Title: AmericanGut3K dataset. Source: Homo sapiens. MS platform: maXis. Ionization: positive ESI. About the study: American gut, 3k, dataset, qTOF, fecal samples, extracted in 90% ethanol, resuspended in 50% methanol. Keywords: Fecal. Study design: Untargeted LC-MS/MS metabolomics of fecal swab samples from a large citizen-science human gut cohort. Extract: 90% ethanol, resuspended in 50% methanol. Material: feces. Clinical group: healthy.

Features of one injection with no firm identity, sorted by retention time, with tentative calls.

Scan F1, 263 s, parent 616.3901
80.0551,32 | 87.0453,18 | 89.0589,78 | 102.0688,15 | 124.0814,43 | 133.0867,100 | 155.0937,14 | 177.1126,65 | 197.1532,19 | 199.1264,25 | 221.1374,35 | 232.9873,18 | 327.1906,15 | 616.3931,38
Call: Ion formula probably C28H58NO13+. This scan alone may not settle the call.

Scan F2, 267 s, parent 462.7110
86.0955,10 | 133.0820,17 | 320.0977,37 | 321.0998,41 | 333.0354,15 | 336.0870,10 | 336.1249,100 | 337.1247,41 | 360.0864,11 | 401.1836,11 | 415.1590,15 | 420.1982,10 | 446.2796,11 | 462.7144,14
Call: Low-mass fragments fit 86.0955 C5H12N+. No confident formula. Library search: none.

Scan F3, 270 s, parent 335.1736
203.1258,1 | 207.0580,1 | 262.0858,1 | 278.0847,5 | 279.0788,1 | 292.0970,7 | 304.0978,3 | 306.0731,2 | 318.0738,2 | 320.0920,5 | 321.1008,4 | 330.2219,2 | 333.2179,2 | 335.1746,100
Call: Composition C19H24N2NaO2+; not identified further. Another ion of the same compound would help confirm this.

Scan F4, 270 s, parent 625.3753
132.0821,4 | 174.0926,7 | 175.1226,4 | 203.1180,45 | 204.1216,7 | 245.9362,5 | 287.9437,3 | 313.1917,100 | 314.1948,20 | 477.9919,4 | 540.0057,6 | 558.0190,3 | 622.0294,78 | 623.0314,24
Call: [2M+H]+ of C19H24N2O2, probably praziquantel, O=C(C1CCCCC1)N1CC(=O)N2CCc3ccccc3C2C1. Class: Tetrahydroisoquinolines. Another ion of the same compound would help confirm this.
Peak formulas, by exact mass: 203.1180: C12H15N2O+ (piece *N1CC(=O)N2CCc3ccccc3C2C1); 313.1917: C19H25N2O2+

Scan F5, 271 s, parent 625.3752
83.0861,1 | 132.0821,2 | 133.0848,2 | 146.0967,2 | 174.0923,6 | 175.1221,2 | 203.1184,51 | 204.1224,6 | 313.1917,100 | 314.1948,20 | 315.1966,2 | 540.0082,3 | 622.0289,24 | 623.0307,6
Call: [2M+H]+ of C19H24N2O2, probably praziquantel, O=C(C1CCCCC1)N1CC(=O)N2CCc3ccccc3C2C1. Class: Tetrahydroisoquinolines. Another ion of the same compound would help confirm this.
Peak formulas, by exact mass: 203.1184: C12H15N2O+ (piece *N1CC(=O)N2CCc3ccccc3C2C1); 313.1917: C19H25N2O2+

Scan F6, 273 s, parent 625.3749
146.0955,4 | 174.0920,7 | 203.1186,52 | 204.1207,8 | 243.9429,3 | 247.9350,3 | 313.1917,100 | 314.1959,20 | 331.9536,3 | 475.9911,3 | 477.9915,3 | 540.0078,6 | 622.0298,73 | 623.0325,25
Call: [2M+H]+ of C19H24N2O2, probably praziquantel, O=C(C1CCCCC1)N1CC(=O)N2CCc3ccccc3C2C1. Another ion of the same compound would help confirm this.
Peak formulas, by exact mass: 174.0920: C11H12NO+; 203.1186: C12H15N2O+ (piece *N1CC(=O)N2CCc3ccccc3C2C1); 313.1917: C19H25N2O2+

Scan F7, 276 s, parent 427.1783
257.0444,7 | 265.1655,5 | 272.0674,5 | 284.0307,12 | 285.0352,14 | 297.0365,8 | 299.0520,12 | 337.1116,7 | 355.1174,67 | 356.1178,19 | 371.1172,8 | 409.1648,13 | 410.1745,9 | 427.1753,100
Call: Tentative formulas, best first: C22H24FN4O4+ (score 0.27, explains 58%). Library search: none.

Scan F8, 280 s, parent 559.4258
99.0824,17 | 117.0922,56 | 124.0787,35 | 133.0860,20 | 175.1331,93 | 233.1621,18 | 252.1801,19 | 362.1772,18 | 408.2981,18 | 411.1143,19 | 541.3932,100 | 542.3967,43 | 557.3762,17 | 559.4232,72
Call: No confident formula. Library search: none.
